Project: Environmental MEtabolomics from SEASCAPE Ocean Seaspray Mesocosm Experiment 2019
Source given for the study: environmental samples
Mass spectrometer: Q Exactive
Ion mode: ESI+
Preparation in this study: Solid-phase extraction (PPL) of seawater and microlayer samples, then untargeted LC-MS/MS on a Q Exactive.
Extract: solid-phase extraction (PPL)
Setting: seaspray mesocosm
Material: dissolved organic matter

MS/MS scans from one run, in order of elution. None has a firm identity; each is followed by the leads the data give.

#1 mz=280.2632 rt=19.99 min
81.0696 380 C6H9+
83.0853 267 C6H11+
95.0852 568 C7H11+
97.1008 320 C7H13+
109.1008 496 C8H13+
123.1166 324 C9H15+
133.1009 255 C10H13+
245.2262 972 C18H29+
263.2366 999 C18H31O+
280.2629 727 C18H34NO+ (precursor)
Interpretation: Likely the lipid FA 18:2 amide (C18H33NO, [M+H]+). Confidence 0.79.

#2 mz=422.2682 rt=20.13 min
158.0962 590 C11H12N+
173.1194 192 C12H15N+•
175.1115 196 C12H15O+
292.1691 999 C20H22NO+
293.1768 664 C20H23NO+•
320.2005 433 C22H26NO+
334.1803 223 C22H24NO2+
335.2235 245 C23H29NO+•
366.2057 391 C23H28NO3+
422.2685 366 C27H36NO3+ (precursor)
Interpretation: Ion C27H36NO3+, likely [M+H]+ of C27H35NO3; structure open. Confidence 0.70.

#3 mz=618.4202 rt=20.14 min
59.0490 90 C3H7O+
71.0855 88 C5H11+
85.1011 77 C6H13+
87.0437 65 C4H7O2+
117.0545 999 C5H9O3+
121.0648 99 C8H9O+
147.0800 63 C10H11O+
161.0806 66 C7H13O4+
247.2054 325 C17H27O+
291.2318 160 C19H31O2+
Interpretation: Tentatively CCCCCCCCCc1ccc(OCCOCCOCCOCCOCCOCCOCCOCC(=O)OC)cc1 or a related isomer (C32H56O10, [M+NH4]+). Class: Phenol ethers. Confidence 0.53.
Possible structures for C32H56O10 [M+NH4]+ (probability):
CCCCCCCCCc1ccc(OCCOCCOCCOCCOCCOCCOCCOCC(=O)OC)cc1 0.35
CCCCCCCCCc1ccc(OCCOCCOCCOCCOCCOCCOCCOCCC(=O)O)cc1 0.07
something else 0.58

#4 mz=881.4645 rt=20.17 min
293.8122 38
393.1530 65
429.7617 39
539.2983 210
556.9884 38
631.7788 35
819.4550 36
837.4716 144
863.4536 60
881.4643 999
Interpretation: [M+Na]+ of C47H70O14; best candidate, uncertain: pectenotoxin 2, CC1=CC(C)CC2(C)CCC(O2)C23CCC(C)(CC(O2)C2OC(C)(CC2=O)C(O)C2CCC4(CCCC(O4)C(C)C(=O)OC4CC(C5(O)OCCC(C)C5O)OC4C=C1)O2)O3.

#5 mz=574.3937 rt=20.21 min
59.0489 75 C3H7O+
71.0853 90 C5H11+
85.1009 80 C6H13+
87.0439 59 C4H7O2+
117.0544 999 C5H9O3+
121.0646 99 C8H9O+
147.0805 63 C10H11O+
165.0908 66 C10H13O2+
247.2055 268 C17H27O+
291.2321 138 C19H31O2+
Interpretation: Tentatively CCCCCCCCCc1ccc(OCCOCCOCCOCCOCCOCCOCC(=O)OC)cc1 or a related isomer (C30H52O9, [M+NH4]+). Confidence 0.53.
Possible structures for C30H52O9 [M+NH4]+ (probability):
CCCCCCCCCc1ccc(OCCOCCOCCOCCOCCOCCOCC(=O)OC)cc1 0.41
CCCCCCCCCc1ccc(OCCOCCOCCOCCOCCOCCOCCC(=O)O)cc1 0.19
something else 0.40

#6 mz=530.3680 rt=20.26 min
59.0489 80 C3H7O+
71.0853 92 C5H11+
85.1009 70 C6H13+
87.0438 48 C4H7O2+
117.0545 999 C5H9O3+
121.0646 145 C8H9O+
147.0804 61 C10H11O+
165.0909 85 C10H13O2+
247.2055 265 C17H27O+
291.2320 109 C19H31O2+
Interpretation: Tentatively CCCCCCCCCc1ccc(OCCOCCOCCOCCOCCOCC(=O)OC)cc1 or a related isomer (C28H48O8, [M+NH4]+). Confidence 0.51.
Possible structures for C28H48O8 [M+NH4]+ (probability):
CCCCCCCCCc1ccc(OCCOCCOCCOCCOCCOCC(=O)OC)cc1 0.27
CCCCCCC(C)(C)c1ccc(OCCOCCOCCOCCOCCOCC(=O)OC)cc1 (in silico) 0.09
something else 0.64

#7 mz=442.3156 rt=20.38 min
59.0488 68 C3H7O+
71.0852 117 C5H11+
85.1008 91 C6H13+
87.0437 88 C4H7O2+
117.0543 999 C5H9O3+
118.0576 58
121.0645 156 C8H9O+
135.0802 50 C9H11O+
165.0908 93 C10H13O2+
247.2053 114 C17H27O+
Interpretation: Tentatively CCCCCCCCCc1ccc(OCCOCCOCCOCC(=O)OC)cc1 or a related isomer (C24H40O6, [M+NH4]+). Class: Phenol ethers. Confidence 0.52.
Possible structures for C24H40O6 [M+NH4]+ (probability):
CCCCCCCCCc1ccc(OCCOCCOCCOCC(=O)OC)cc1 0.43
CCCCCCC(C)(C)c1ccc(OCCOCCOCCOCC(=O)OC)cc1 (in silico) 0.04
something else 0.53

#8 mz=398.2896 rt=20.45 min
59.0489 73 C3H7O+
71.0852 158 C5H11+
85.1009 127 C6H13+
117.0543 999 C5H9O3+
121.0645 101 C8H9O+
133.0645 104 C9H9O+
135.0802 59 C9H11O+
149.0959 154 C10H13O+
177.0909 77 C11H13O2+
247.2053 43 C17H27O+
Interpretation: Tentatively methyl 2-[2-[2-(4-nonylphenoxy)ethoxy]ethoxy]acetate, CCCCCCCCCc1ccc(OCCOCCOCC(=O)OC)cc1 or a related isomer (C22H36O5, [M+NH4]+). Confidence 0.50.
